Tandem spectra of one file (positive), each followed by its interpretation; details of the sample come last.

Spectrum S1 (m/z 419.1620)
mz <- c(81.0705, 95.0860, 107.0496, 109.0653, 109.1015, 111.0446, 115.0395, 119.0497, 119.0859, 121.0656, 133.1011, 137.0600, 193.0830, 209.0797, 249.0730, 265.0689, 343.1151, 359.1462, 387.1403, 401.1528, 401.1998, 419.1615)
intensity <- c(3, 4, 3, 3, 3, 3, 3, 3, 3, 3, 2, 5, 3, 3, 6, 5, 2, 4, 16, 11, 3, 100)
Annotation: Neutral losses: H2O to 401.1528. By mass alone: 133.1011 C10H13+, 121.0656 C8H9O+, 119.0859 C9H11+, 115.0395 C5H7O3+, 111.0446 C6H7O2+, 109.1015 C8H13+, 109.0653 C7H9O+, 107.0496 C7H7O+, 95.0860 C7H11+, 81.0705 C6H9+. Eluted at 263 s.

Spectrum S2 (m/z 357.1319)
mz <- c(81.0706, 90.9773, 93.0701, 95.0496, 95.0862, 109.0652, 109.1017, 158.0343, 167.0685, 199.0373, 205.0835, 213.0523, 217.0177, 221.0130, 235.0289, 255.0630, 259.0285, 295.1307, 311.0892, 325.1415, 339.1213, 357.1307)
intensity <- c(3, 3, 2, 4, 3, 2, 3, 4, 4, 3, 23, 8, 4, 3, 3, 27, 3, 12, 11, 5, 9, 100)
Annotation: Neutral losses: H2O to 339.1213. By mass alone: 109.1017 C8H13+, 109.0652 C7H9O+, 95.0862 C7H11+, 95.0496 C6H7O+, 93.0701 C7H9+, 81.0706 C6H9+. Eluted at 264 s.

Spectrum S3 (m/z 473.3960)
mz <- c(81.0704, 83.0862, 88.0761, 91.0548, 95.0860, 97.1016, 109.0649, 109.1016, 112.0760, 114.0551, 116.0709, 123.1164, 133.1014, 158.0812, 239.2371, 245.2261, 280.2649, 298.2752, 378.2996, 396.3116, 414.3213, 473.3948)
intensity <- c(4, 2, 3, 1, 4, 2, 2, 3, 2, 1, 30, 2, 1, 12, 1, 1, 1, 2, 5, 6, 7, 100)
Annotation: Best ion formula, uncertain: C26H53N2O5+. (p = 0.69). Eluted at 261 s.
Assigned peaks: 81.0704: C6H9+ | 83.0862: C6H11+ | 88.0761: C4H10NO+ | 95.0860: C7H11+ | 97.1016: C7H13+ | 109.0649: C7H9O+ | 109.1016: C8H13+ | 112.0760: C6H10NO+ | 116.0709: C5H10NO2+ | 123.1164: C9H15+ | 158.0812: C7H12NO3+ | 245.2261: C18H29+ | 298.2752: C18H36NO2+ | 378.2996: C23H40NO3+ loss of C3H13NO2 | 396.3116: C23H42NO4+ loss of C3H11NO | 414.3213: C23H44NO5+ loss of C3H9N | 473.3948: precursor

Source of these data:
Source: Stachytarpheta cayennensis
Instrument: Q Exactive
Preparation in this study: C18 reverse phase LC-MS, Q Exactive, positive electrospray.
Sample: material: plant; method: C18 reverse phase, positive mode, Q Exactive; latitude and longitude as deposited: 21.64 N, 158.07 W; extract: methanol-water (4:1)
Study: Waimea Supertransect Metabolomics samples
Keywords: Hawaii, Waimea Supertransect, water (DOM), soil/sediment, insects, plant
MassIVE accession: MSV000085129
